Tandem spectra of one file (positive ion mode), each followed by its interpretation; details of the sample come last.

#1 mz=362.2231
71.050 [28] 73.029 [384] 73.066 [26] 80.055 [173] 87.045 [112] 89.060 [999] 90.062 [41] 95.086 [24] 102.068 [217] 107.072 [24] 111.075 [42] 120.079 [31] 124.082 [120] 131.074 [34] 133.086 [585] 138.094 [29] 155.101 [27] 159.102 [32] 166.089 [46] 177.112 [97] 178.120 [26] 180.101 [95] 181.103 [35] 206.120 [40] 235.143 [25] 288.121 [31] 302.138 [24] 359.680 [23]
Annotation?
Fragments with one fitting formula: 89.060 C4H9O2+, 87.045 C4H7O2+, 73.029 C3H5O2+. Possible markers: 89.060 (polyethylene glycol unit). Formula: undetermined. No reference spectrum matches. Elutes at 4.1 min.

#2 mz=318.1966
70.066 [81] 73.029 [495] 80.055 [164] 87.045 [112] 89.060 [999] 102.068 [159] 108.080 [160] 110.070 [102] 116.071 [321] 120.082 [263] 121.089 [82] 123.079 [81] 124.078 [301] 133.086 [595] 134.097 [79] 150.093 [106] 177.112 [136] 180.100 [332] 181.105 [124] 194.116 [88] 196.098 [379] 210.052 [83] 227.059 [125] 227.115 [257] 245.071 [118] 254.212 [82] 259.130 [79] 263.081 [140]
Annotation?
Fragments with one fitting formula: 116.071 C5H10NO2+, 89.060 C4H9O2+, 87.045 C4H7O2+, 73.029 C3H5O2+, 70.066 C4H8N+. Possible markers: 89.060 (polyethylene glycol unit). Formula: undetermined. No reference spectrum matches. Elutes at 4.0 min.

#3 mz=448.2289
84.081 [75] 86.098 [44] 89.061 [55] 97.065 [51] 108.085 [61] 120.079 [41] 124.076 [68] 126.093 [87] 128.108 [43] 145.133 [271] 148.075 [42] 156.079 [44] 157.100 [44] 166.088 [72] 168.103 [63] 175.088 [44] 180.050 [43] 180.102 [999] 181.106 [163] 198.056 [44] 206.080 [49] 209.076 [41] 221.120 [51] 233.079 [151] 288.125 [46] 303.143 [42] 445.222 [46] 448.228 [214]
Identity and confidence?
Ion formula probably C22H35NNaO7+. Another ion of the same compound would help confirm this. (p = 0.69). Elutes at 4.2 min.

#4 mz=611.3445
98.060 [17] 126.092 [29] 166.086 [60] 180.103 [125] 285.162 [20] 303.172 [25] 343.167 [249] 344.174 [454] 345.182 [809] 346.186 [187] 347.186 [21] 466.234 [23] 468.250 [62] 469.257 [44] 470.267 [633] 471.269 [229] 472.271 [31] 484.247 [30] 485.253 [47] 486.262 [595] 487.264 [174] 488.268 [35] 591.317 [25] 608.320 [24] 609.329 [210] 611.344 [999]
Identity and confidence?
Ion formula probably C33H47N4O7+. Another ion of the same compound would help confirm this. (p = 0.79). Elutes at 4.3 min.

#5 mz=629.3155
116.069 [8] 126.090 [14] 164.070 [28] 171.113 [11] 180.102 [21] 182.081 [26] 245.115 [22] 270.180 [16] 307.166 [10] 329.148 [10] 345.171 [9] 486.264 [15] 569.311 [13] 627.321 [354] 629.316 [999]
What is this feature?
Ion formula probably C26H54KO14+. Another ion of the same compound would help confirm this. Elutes at 3.9 min.

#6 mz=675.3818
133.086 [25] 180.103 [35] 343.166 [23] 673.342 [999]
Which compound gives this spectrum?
Ion formula probably C30H59O16+. Another ion of the same compound would help confirm this. Much of the strong signal is not assigned to this ion. Elutes at 4.0 min.

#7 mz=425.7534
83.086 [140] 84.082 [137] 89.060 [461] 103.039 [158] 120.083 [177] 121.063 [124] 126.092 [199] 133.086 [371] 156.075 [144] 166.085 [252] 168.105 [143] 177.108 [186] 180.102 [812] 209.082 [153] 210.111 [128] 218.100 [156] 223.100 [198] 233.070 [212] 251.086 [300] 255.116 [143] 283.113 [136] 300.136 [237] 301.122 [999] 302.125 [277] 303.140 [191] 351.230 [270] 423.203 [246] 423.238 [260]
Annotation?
Fragments with one fitting formula: 89.060 C4H9O2+, 84.082 C5H10N+, 83.086 C6H11+. Possible markers: 89.060 (polyethylene glycol unit). Formula: undetermined. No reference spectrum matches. Elutes at 4.2 min.

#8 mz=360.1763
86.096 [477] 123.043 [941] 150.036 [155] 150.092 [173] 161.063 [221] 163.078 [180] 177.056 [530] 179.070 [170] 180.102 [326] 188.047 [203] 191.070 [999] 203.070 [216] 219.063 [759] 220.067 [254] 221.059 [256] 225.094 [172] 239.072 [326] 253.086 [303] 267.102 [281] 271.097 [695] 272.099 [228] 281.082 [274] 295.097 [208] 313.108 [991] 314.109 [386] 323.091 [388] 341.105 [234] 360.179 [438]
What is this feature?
Fragments with one fitting formula: 86.096 C5H12N+. Possible markers: 86.096 (leucine or isoleucine immonium). Formula: undetermined. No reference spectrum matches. Elutes at 3.9 min.

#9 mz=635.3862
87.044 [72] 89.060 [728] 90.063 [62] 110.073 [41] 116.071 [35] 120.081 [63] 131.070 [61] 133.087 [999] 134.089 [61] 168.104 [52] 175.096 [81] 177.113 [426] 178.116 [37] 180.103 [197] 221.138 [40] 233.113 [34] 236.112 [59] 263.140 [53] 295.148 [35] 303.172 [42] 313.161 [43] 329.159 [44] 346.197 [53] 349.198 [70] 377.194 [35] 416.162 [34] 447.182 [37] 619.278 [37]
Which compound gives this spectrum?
Fragments: 177.113 C8H17O4+, 175.096 C8H15O4+, 133.087 C6H13O3+, 89.060 C4H9O2+. Tentatively HO-PEG14-OH, OCCOCCOCCOCCOCCOCCOCCOCCOCCOCCOCCOCCOCCOCCO (C28H58O15, [M+H]+). (p = 0.62). Elutes at 4.0 min.
Possible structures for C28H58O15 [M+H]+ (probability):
- HO-PEG14-OH, OCCOCCOCCOCCOCCOCCOCCOCCOCCOCCOCCOCCOCCOCCO 0.62
- other 0.38

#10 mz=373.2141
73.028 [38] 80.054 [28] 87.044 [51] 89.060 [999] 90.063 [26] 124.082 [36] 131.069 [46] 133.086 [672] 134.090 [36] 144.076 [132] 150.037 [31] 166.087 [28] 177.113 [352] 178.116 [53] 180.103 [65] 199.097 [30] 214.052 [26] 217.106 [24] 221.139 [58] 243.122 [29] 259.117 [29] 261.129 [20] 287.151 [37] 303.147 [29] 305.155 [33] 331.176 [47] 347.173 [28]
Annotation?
Likely magnesium adduct ion: MgC17H35NO4S+. (p = 0.54). Elutes at 4.1 min.

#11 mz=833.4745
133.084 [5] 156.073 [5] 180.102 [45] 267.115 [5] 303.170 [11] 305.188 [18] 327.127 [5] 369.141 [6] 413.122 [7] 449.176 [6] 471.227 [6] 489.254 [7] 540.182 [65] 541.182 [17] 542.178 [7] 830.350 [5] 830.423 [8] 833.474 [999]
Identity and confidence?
Ion formula probably C36H74NaO19+. Another ion of the same compound would help confirm this. Elutes at 4.2 min.

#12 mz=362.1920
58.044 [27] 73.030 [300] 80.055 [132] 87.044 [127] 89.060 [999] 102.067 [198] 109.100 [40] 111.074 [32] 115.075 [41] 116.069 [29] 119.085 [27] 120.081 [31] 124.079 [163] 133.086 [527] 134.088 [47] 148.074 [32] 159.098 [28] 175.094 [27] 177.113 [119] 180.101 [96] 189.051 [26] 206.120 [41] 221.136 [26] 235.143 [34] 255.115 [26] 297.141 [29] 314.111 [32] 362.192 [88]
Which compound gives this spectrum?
Fragments with one fitting formula: 89.060 C4H9O2+, 87.044 C4H7O2+, 73.030 C3H5O2+. Possible markers: 89.060 (polyethylene glycol unit). Formula candidates: C15H28N3O7+, score 0.12. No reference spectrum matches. Elutes at 4.1 min.

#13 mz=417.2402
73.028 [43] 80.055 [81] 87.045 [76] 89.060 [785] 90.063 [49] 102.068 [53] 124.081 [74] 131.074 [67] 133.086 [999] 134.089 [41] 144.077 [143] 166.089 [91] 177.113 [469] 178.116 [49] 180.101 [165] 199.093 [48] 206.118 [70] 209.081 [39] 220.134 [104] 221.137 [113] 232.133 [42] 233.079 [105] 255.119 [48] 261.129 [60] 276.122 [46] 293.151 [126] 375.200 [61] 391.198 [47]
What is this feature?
Likely magnesium adduct ion: MgC13H37N4O9+. (p = 0.59). Elutes at 4.2 min.

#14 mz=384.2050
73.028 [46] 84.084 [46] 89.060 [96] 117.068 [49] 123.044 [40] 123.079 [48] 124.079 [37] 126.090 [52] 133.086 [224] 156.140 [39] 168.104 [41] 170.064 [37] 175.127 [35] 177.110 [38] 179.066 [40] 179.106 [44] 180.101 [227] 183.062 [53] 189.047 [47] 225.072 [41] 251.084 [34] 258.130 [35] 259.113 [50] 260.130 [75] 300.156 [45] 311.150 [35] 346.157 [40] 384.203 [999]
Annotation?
Fragments with one fitting formula: 89.060 C4H9O2+, 73.028 C3H5O2+. Possible markers: 89.060 (polyethylene glycol unit). Formula: undetermined. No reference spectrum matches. Elutes at 4.1 min.

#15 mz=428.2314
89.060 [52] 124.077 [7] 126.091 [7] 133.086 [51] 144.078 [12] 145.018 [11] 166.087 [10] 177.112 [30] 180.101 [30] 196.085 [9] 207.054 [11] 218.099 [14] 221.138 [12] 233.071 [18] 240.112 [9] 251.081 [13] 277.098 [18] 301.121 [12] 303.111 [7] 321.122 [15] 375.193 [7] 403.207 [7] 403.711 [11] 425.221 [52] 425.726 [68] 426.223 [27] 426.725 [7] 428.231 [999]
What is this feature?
Fragments with one fitting formula: 124.077 C7H10NO+, 89.060 C4H9O2+. Possible markers: 89.060 (polyethylene glycol unit). Formula: undetermined. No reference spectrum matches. Elutes at 4.2 min.

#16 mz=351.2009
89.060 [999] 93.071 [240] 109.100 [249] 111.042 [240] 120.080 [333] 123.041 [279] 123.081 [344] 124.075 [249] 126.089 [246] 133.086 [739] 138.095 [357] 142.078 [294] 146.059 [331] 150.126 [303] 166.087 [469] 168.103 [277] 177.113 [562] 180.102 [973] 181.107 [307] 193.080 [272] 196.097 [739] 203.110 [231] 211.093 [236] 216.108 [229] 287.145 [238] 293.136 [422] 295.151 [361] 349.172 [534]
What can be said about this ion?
Fragments with one fitting formula: 93.071 C7H9+, 89.060 C4H9O2+. Possible markers: 89.060 (polyethylene glycol unit). Formula: undetermined. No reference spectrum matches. Elutes at 4.1 min.

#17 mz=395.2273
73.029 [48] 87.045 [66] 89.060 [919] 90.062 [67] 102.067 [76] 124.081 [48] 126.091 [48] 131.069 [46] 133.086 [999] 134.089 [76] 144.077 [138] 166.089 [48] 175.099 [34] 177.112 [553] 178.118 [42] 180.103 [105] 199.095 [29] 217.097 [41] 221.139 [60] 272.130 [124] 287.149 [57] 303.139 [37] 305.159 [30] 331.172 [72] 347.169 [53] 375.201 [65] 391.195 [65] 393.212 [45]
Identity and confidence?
Likely magnesium adduct ion: MgC18H33N3O5+. (p = 0.52). Elutes at 4.2 min.

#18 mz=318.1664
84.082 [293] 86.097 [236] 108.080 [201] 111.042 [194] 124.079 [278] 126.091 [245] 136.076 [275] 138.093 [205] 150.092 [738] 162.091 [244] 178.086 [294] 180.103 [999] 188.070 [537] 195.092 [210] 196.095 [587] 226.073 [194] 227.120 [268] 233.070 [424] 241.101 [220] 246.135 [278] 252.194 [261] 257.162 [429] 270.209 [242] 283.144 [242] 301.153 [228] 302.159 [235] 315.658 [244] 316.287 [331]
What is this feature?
Ion formula probably C16H25NNaO4+. Another ion of the same compound would help confirm this. (p = 0.69). Elutes at 3.9 min.

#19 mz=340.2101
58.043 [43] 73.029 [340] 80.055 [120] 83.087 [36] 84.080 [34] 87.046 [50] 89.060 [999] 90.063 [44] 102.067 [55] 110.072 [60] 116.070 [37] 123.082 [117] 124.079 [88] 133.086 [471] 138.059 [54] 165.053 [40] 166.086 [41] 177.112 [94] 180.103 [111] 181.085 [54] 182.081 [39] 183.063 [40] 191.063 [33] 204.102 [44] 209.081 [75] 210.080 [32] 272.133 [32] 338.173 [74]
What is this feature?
Formula candidates: C18H30NO5+, score 0.53. Under C18H30NO5+: peaks explained: 180.103 C10H14NO2+, 73.029 C3H5O2+. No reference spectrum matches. Elutes at 4.1 min.

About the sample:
Species: Homo sapiens
Instrument: maXis
Sample: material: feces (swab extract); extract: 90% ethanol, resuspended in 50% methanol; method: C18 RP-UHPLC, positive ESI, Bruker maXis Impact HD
Data set: feeding study
Tags: human, fecal, swab wash test
